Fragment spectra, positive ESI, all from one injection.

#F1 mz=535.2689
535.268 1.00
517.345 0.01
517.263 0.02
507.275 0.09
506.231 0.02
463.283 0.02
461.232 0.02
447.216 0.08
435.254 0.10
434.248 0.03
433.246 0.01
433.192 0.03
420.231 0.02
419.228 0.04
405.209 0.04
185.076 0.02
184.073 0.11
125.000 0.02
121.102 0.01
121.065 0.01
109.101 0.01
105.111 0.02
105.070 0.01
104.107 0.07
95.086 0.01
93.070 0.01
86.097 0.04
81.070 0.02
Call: Mass differences fit CO to 507.275. Small ions: 121.102 C9H13+, 121.065 C8H9O+, 109.101 C8H13+, 105.070 C8H9+, 104.107 C5H14NO+, 95.086 C7H11+, 93.070 C7H9+, 86.097 C5H12N+, 81.070 C6H9+. Often a marker: 104.107 (choline); isomers are possible. Observed at 779 s.

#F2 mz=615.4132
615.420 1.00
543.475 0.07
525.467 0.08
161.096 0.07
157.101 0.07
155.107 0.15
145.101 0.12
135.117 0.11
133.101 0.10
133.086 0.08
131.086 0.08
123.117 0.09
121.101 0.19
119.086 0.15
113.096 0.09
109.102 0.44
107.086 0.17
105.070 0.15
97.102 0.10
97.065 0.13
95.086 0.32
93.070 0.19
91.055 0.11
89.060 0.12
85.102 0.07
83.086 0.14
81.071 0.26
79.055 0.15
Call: Small ions: 157.101 C12H13+, 155.107 C9H15O2+, 145.101 C11H13+, 135.117 C10H15+, 133.101 C10H13+, 131.086 C10H11+, 123.117 C9H15+, 121.101 C9H13+, 119.086 C9H11+, 113.096 C7H13O+, 109.102 C8H13+, 107.086 C8H11+, 105.070 C8H9+, 97.102 C7H13+, 97.065 C6H9O+, 95.086 C7H11+, 93.070 C7H9+, 91.055 C7H7+, 89.060 C4H9O2+, 85.102 C6H13+, 83.086 C6H11+, 81.071 C6H9+, 79.055 C6H7+. Often a marker: 91.055 (benzyl or tropylium), 89.060 (polyethylene glycol unit); isomers are possible. Observed at 782 s.

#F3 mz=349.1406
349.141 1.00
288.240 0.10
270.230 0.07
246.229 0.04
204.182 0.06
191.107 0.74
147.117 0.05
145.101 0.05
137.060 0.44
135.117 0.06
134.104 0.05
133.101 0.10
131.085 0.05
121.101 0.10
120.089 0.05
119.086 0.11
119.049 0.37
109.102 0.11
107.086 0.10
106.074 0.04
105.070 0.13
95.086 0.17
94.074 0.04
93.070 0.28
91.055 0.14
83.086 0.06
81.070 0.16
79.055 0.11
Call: Ranked ion formulas (unconfirmed): C15H26O7P+, score 0.29. Small ions: 145.101 C11H13+, 135.117 C10H15+, 133.101 C10H13+, 131.085 C10H11+, 121.101 C9H13+, 119.086 C9H11+, 109.102 C8H13+, 107.086 C8H11+, 105.070 C8H9+, 95.086 C7H11+, 93.070 C7H9+, 91.055 C7H7+, 83.086 C6H11+, 81.070 C6H9+, 79.055 C6H7+. Often a marker: 91.055 (benzyl or tropylium); isomers are possible. Observed at 786 s.

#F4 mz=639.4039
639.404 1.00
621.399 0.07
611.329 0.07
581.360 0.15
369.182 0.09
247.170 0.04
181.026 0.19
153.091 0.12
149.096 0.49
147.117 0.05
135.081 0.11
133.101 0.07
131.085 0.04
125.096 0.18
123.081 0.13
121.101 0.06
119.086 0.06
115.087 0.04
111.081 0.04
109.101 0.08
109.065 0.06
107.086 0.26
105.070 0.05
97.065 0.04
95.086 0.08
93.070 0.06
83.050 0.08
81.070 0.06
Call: Ranked ion formulas (unconfirmed): C35H60O8P+, score 0.10. Small ions: 149.096 C10H13O+, 147.117 C11H15+, 135.081 C9H11O+, 133.101 C10H13+, 131.085 C10H11+, 125.096 C8H13O+, 123.081 C8H11O+, 121.101 C9H13+, 119.086 C9H11+, 115.087 C5H11N2O+, 111.081 C7H11O+, 109.101 C8H13+, 109.065 C7H9O+, 107.086 C8H11+, 105.070 C8H9+, 97.065 C6H9O+, 95.086 C7H11+, 93.070 C7H9+, 83.050 C5H7O+, 81.070 C6H9+. Observed at 786 s.

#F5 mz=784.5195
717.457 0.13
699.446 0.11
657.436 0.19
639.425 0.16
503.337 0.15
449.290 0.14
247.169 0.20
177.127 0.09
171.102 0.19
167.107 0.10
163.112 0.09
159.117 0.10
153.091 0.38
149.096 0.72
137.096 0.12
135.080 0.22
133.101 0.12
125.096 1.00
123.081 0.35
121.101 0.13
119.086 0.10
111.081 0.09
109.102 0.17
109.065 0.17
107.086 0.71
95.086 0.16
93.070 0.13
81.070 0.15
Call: [M+NH4]+ of C42H70O12; a weak lead is COC1CC(CC2CCC(C)C(C(C)C(=O)O)O2)OC2(OC(C)(C3CCC(C)(C4OC(C5OC(O)(COC(C)=O)C(C)CC5C)CC4C)O3)CC2C)C1C or something close to it. Observed at 789 s.
Peak assignments: m/z 81.070 C6H9+ | m/z 93.070 C7H9+ | m/z 95.086 C7H11+ | m/z 107.086 C8H11+ | m/z 109.065 C7H9O+ | m/z 109.102 C8H13+ | m/z 111.081 C7H11O+ | m/z 119.086 C9H11+ | m/z 121.101 C9H13+ | m/z 123.081 C8H11O+ | m/z 125.096 C8H13O+ | m/z 133.101 C10H13+ | m/z 135.080 C9H11O+ | m/z 137.096 C9H13O+ | m/z 149.096 C10H13O+ | m/z 153.091 C9H13O2+ | m/z 159.117 C12H15+ | m/z 163.112 C11H15O+ | m/z 167.107 C10H15O2+ | m/z 171.102 C9H15O3+ | m/z 177.127 C12H17O+ | m/z 247.169 C16H23O2+ | m/z 449.290 C26H41O6+ | m/z 503.337 C30H47O6+ | m/z 639.425 C39H59O7+ | m/z 657.436 C39H61O8+ | m/z 699.446 C41H63O9+ (loss of CH11NO3) | m/z 717.457 C41H65O10+ (loss of CH9NO2)
Ranked candidates for C42H70O12 [M+NH4]+: COC1CC(CC2CCC(C)C(C(C)C(=O)O)O2)OC2(OC(C)(C3CCC(C)(C4OC(C5OC(O)(COC(C)=O)C(C)CC5C)CC4C)O3)CC2C)C1C: 0.39 | not listed: 0.61

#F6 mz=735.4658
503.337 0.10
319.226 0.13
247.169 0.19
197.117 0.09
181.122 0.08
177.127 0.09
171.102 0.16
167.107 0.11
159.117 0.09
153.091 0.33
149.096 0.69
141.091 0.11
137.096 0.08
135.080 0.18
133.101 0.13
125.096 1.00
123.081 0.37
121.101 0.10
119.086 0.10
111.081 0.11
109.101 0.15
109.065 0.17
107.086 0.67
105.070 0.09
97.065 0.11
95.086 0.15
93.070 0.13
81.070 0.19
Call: C41H67O11+; most likely C41H66O11 as [M+H]+. No structure assigned. Observed at 795 s.
Peak assignments: m/z 81.070 C6H9+ | m/z 93.070 C7H9+ | m/z 95.086 C7H11+ | m/z 97.065 C6H9O+ | m/z 105.070 C8H9+ | m/z 107.086 C8H11+ | m/z 109.065 C7H9O+ | m/z 109.101 C8H13+ | m/z 111.081 C7H11O+ | m/z 119.086 C9H11+ | m/z 121.101 C9H13+ | m/z 123.081 C8H11O+ | m/z 125.096 C8H13O+ | m/z 133.101 C10H13+ | m/z 135.080 C9H11O+ | m/z 137.096 C9H13O+ | m/z 141.091 C8H13O2+ | m/z 149.096 C10H13O+ | m/z 153.091 C9H13O2+ | m/z 159.117 C12H15+ | m/z 167.107 C10H15O2+ | m/z 171.102 C9H15O3+ | m/z 177.127 C12H17O+ | m/z 181.122 C11H17O2+ | m/z 197.117 C11H17O3+ | m/z 247.169 C16H23O2+ | m/z 503.337 C30H47O6+

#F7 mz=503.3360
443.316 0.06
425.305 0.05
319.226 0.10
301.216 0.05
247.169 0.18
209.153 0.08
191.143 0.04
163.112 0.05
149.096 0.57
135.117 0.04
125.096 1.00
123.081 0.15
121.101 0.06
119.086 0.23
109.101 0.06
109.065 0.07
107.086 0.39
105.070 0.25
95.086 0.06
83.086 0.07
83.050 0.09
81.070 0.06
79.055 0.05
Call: The ion is C30H47O6+. This scan alone may not settle the call. Observed at 796 s.
Peak assignments: m/z 79.055 C6H7+ | m/z 81.070 C6H9+ | m/z 83.050 C5H7O+ | m/z 83.086 C6H11+ | m/z 95.086 C7H11+ | m/z 105.070 C8H9+ | m/z 107.086 C8H11+ | m/z 109.065 C7H9O+ | m/z 109.101 C8H13+ | m/z 119.086 C9H11+ | m/z 121.101 C9H13+ | m/z 123.081 C8H11O+ | m/z 125.096 C8H13O+ | m/z 135.117 C10H15+ | m/z 149.096 C10H13O+ | m/z 163.112 C11H15O+ | m/z 191.143 C13H19O+ | m/z 209.153 C13H21O2+ | m/z 247.169 C16H23O2+ | m/z 301.216 C20H29O2+ | m/z 425.305 C28H41O3+ (loss of C2H6O3) | m/z 443.316 C28H43O4+ (loss of C2H4O2)

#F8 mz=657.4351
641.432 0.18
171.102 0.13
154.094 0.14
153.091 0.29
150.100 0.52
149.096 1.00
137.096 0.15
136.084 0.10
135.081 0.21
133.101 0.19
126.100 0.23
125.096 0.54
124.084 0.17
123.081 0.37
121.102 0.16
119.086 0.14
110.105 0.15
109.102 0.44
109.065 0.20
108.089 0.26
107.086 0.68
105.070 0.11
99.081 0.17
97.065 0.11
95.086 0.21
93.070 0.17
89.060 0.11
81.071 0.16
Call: [M+H]+ of C39H60O8; a weak lead is C=CC=CCCC1OC2CCC3(C)OC4C(O)CC5(C)OC(CCC=C(C)C(C)=CC=O)C(C)CC5OC4CC3OC2CCC1(C)O or something close to it. Observed at 797 s.
Peak assignments: m/z 81.071 C6H9+ | m/z 93.070 C7H9+ | m/z 95.086 C7H11+ | m/z 97.065 C6H9O+ | m/z 99.081 C6H11O+ | m/z 105.070 C8H9+ | m/z 107.086 C8H11+ | m/z 109.065 C7H9O+ | m/z 109.102 C8H13+ | m/z 119.086 C9H11+ | m/z 121.102 C9H13+ | m/z 123.081 C8H11O+ | m/z 125.096 C8H13O+ | m/z 133.101 C10H13+ | m/z 135.081 C9H11O+ | m/z 137.096 C9H13O+ | m/z 149.096 C10H13O+ | m/z 153.091 C9H13O2+ | m/z 171.102 C9H15O3+
Ranked candidates for C39H60O8 [M+H]+: C=CC=CCCC1OC2CCC3(C)OC4C(O)CC5(C)OC(CCC=C(C)C(C)=CC=O)C(C)CC5OC4CC3OC2CCC1(C)O: 0.17 | C=CC=CCCC1CC(C)(O)CC2OC3CC4OC5CC(C)C(CCC=C(C)C(C)=CC=O)OC5(C)CC(O)C4OC3(C)CCC2O1: 0.10 | not listed: 0.73

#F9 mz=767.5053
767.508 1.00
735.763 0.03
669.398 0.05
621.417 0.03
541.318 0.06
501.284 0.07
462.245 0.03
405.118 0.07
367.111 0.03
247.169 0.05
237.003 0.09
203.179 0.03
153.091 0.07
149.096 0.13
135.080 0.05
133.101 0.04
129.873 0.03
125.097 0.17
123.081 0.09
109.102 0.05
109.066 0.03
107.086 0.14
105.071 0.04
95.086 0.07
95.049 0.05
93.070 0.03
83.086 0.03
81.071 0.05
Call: [M+NH4]+ of C41H67NO11, probably Venturicidin A, CCC(=O)C(C)C(O)C(C)CC(C)C1OC(=O)CC2(O)CC=C(C)C(O2)C(C)=CCCCC(OC2CC(OC(N)=O)C(O)C(C)O2)C=CC(C)CC1C. Observed at 798 s.
Peak assignments: m/z 81.071 C6H9+ | m/z 83.086 C6H11+ | m/z 93.070 C7H9+ | m/z 95.049 C6H7O+ | m/z 95.086 C7H11+ | m/z 105.071 C8H9+ | m/z 107.086 C8H11+ | m/z 109.066 C7H9O+ | m/z 109.102 C8H13+ | m/z 123.081 C8H11O+ | m/z 125.097 C8H13O+ | m/z 133.101 C10H13+ | m/z 135.080 C9H11O+ | m/z 149.096 C10H13O+ | m/z 153.091 C9H13O2+ | m/z 203.179 C15H23+ | m/z 247.169 C16H23O2+ | m/z 367.111 C13H21NO11+• | m/z 405.118 C20H21O9+ | m/z 621.417 C39H57O6+ | m/z 669.398 C34H57N2O11+ (loss of C7H14) | m/z 767.508 C41H71N2O11+ (precursor)
Ranked candidates for C41H67NO11 [M+NH4]+: Venturicidin A, CCC(=O)C(C)C(O)C(C)CC(C)C1OC(=O)CC2(O)CC=C(C)C(O2)C(C)=CCCCC(OC2CC(OC(N)=O)C(O)C(C)O2)C=CC(C)CC1C: 0.82 | not listed: 0.18

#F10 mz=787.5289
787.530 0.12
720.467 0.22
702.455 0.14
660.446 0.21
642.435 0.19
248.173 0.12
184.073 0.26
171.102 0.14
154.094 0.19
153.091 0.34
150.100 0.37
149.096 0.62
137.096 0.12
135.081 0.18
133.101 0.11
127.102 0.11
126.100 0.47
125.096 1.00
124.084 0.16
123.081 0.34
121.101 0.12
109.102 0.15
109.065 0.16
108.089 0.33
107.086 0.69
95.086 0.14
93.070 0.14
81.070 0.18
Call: Small ions: 171.102 C9H15O3+, 149.096 C10H13O+, 137.096 C9H13O+, 135.081 C9H11O+, 133.101 C10H13+, 125.096 C8H13O+, 123.081 C8H11O+, 121.101 C9H13+, 109.102 C8H13+, 109.065 C7H9O+, 107.086 C8H11+, 95.086 C7H11+, 93.070 C7H9+, 81.070 C6H9+. Observed at 799 s.

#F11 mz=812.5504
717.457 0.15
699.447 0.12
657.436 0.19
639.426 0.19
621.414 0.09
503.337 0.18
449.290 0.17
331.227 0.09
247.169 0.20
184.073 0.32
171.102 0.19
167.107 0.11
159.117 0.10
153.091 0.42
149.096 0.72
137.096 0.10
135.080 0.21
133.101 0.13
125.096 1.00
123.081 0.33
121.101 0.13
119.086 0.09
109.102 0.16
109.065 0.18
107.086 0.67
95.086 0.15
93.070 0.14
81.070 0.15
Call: Small ions: 171.102 C9H15O3+, 159.117 C12H15+, 149.096 C10H13O+, 137.096 C9H13O+, 135.080 C9H11O+, 133.101 C10H13+, 125.096 C8H13O+, 123.081 C8H11O+, 121.101 C9H13+, 119.086 C9H11+, 109.102 C8H13+, 109.065 C7H9O+, 107.086 C8H11+, 95.086 C7H11+, 93.070 C7H9+, 81.070 C6H9+. Observed at 799 s.

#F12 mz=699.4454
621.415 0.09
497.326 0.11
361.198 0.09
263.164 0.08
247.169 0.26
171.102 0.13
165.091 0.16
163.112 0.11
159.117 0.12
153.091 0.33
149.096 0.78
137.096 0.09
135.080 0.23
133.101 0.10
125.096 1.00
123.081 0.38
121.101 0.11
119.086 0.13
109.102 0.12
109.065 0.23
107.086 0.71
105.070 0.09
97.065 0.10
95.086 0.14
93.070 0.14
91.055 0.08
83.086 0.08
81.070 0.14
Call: Ranked ion formulas (unconfirmed): C41H63O9+, score 0.33; C34H68O12P+, score 0.12. Small ions: 171.102 C9H15O3+, 159.117 C12H15+, 149.096 C10H13O+, 137.096 C9H13O+, 135.080 C9H11O+, 133.101 C10H13+, 125.096 C8H13O+, 123.081 C8H11O+, 121.101 C9H13+, 119.086 C9H11+, 109.102 C8H13+, 109.065 C7H9O+, 107.086 C8H11+, 105.070 C8H9+, 97.065 C6H9O+, 95.086 C7H11+, 93.070 C7H9+, 91.055 C7H7+, 83.086 C6H11+, 81.070 C6H9+. Observed at 800 s.

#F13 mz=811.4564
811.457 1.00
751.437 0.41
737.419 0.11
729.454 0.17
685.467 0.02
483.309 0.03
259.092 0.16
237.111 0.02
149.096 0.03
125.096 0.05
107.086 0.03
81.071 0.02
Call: Mass differences fit C2H4O2 to 751.437. Small ions: 125.096 C8H13O+, 107.086 C8H11+. Observed at 800 s.

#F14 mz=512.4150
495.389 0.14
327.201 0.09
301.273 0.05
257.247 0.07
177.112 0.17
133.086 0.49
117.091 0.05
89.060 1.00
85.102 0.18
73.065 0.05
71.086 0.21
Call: Likely Dodecylheptaglycol, CCCCCCCCCCCCOCCOCCOCCOCCOCCOCCOCCO or a close isomer (C26H54O8, [M+NH4]+). Observed at 800 s.
Peak assignments: m/z 71.086 C5H11+ | m/z 73.065 C4H9O+ | m/z 85.102 C6H13+ | m/z 89.060 C4H9O2+ | m/z 117.091 C6H13O2+ | m/z 133.086 C6H13O3+ | m/z 177.112 C8H17O4+ | m/z 257.247 C16H33O2+ | m/z 327.201 C14H31O8+ | m/z 495.389 C26H55O8+ (loss of NH3)
Ranked candidates for C26H54O8 [M+NH4]+: Dodecylheptaglycol, CCCCCCCCCCCCOCCOCCOCCOCCOCCOCCOCCO: 0.70 | not listed: 0.30

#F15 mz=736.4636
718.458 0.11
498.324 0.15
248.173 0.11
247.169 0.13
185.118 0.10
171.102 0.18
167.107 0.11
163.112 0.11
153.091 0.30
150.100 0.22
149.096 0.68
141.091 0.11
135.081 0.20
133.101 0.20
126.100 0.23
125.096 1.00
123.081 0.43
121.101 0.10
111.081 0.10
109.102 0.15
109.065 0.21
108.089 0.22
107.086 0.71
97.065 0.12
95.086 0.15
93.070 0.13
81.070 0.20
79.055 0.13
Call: Ion formula probably C40H66NO11+. Observed at 802 s.
Peak assignments: m/z 79.055 C6H7+ | m/z 81.070 C6H9+ | m/z 93.070 C7H9+ | m/z 95.086 C7H11+ | m/z 97.065 C6H9O+ | m/z 107.086 C8H11+ | m/z 109.065 C7H9O+ | m/z 109.102 C8H13+ | m/z 111.081 C7H11O+ | m/z 121.101 C9H13+ | m/z 123.081 C8H11O+ | m/z 125.096 C8H13O+ | m/z 133.101 C10H13+ | m/z 135.081 C9H11O+ | m/z 141.091 C8H13O2+ | m/z 149.096 C10H13O+ | m/z 153.091 C9H13O2+ | m/z 163.112 C11H15O+ | m/z 167.107 C10H15O2+ | m/z 171.102 C9H15O3+ | m/z 185.118 C10H17O3+ | m/z 247.169 C16H23O2+ | m/z 498.324 C30H44NO5+

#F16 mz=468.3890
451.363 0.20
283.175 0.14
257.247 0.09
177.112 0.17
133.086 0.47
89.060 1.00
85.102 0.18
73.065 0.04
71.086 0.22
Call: [M+NH4]+ of C24H50O7; a weak lead is Hexaethylene glycol monododecyl ether, CCCCCCCCCCCCOCCOCCOCCOCCOCCOCCO or something close to it. Likely class: Organooxygen compounds. Observed at 802 s.
Peak assignments: m/z 71.086 C5H11+ | m/z 73.065 C4H9O+ | m/z 85.102 C6H13+ | m/z 257.247 C16H33O2+ | m/z 283.175 C12H27O7+ | m/z 451.363 C24H51O7+ (loss of NH3)
Ranked candidates for C24H50O7 [M+NH4]+: Hexaethylene glycol monododecyl ether, CCCCCCCCCCCCOCCOCCOCCOCCOCCOCCO: 0.56 | not listed: 0.44

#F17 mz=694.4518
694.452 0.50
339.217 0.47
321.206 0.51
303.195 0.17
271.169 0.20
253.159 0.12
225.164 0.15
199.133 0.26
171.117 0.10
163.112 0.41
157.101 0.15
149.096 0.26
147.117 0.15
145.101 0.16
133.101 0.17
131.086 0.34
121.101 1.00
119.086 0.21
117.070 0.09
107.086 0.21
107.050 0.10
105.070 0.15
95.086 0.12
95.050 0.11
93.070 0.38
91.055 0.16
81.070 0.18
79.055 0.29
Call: Ion formula probably C38H64NO10+. Observed at 804 s.
Peak assignments: m/z 79.055 C6H7+ | m/z 81.070 C6H9+ | m/z 91.055 C7H7+ | m/z 93.070 C7H9+ | m/z 95.050 C6H7O+ | m/z 95.086 C7H11+ | m/z 105.070 C8H9+ | m/z 107.050 C7H7O+ | m/z 107.086 C8H11+ | m/z 117.070 C9H9+ | m/z 119.086 C9H11+ | m/z 121.101 C9H13+ | m/z 131.086 C10H11+ | m/z 133.101 C10H13+ | m/z 145.101 C11H13+ | m/z 147.117 C11H15+ | m/z 149.096 C10H13O+ | m/z 157.101 C12H13+ | m/z 163.112 C11H15O+ | m/z 171.117 C13H15+ | m/z 199.133 C11H19O3+ | m/z 225.164 C17H21+ | m/z 253.159 C18H21O+ | m/z 271.169 C18H23O2+ | m/z 303.195 C19H27O3+ | m/z 321.206 C19H29O4+ | m/z 339.217 C19H31O5+ | m/z 694.452 C38H64NO10+ (precursor)

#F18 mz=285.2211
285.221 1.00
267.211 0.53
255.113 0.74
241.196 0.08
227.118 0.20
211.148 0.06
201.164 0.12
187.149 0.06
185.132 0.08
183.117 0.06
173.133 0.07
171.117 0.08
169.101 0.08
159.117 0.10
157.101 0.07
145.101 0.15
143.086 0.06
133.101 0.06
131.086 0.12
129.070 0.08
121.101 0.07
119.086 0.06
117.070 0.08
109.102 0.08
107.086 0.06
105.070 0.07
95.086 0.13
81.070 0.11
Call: The ion is C20H29O+. Observed at 805 s.
Peak assignments: m/z 81.070 C6H9+ | m/z 95.086 C7H11+ | m/z 105.070 C8H9+ | m/z 107.086 C8H11+ | m/z 109.102 C8H13+ | m/z 117.070 C9H9+ | m/z 119.086 C9H11+ | m/z 121.101 C9H13+ | m/z 129.070 C10H9+ | m/z 131.086 C10H11+ | m/z 133.101 C10H13+ | m/z 143.086 C11H11+ | m/z 145.101 C11H13+ | m/z 157.101 C12H13+ | m/z 159.117 C12H15+ | m/z 169.101 C13H13+ | m/z 171.117 C13H15+ | m/z 173.133 C13H17+ | m/z 183.117 C14H15+ | m/z 185.132 C14H17+ | m/z 187.149 C14H19+ (loss of C6H10O) | m/z 201.164 C15H21+ (loss of C5H8O) | m/z 211.148 C16H19+ (loss of C4H10O) | m/z 241.196 C18H25+ (loss of C2H4O) | m/z 267.211 C20H27+ (loss of H2O) | m/z 285.221 C20H29O+ (precursor)

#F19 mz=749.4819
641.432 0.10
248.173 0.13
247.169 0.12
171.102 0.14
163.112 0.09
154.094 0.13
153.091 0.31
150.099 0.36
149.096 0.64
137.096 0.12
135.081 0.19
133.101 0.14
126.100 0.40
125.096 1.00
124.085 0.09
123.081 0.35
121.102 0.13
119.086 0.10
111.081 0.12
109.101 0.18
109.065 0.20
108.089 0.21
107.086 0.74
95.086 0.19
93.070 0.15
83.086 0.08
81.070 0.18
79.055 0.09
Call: Ion formula probably C42H69O11+. This scan alone may not settle the call. Observed at 807 s.
Peak assignments: m/z 79.055 C6H7+ | m/z 81.070 C6H9+ | m/z 83.086 C6H11+ | m/z 93.070 C7H9+ | m/z 95.086 C7H11+ | m/z 107.086 C8H11+ | m/z 109.065 C7H9O+ | m/z 109.101 C8H13+ | m/z 111.081 C7H11O+ | m/z 119.086 C9H11+ | m/z 121.102 C9H13+ | m/z 123.081 C8H11O+ | m/z 125.096 C8H13O+ | m/z 133.101 C10H13+ | m/z 135.081 C9H11O+ | m/z 137.096 C9H13O+ | m/z 149.096 C10H13O+ | m/z 153.091 C9H13O2+ | m/z 163.112 C11H15O+ | m/z 171.102 C9H15O3+ | m/z 247.169 C16H23O2+

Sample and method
Source given for the study: Streptomyces
MS platform: Q Exactive
Extract: methanol
Project: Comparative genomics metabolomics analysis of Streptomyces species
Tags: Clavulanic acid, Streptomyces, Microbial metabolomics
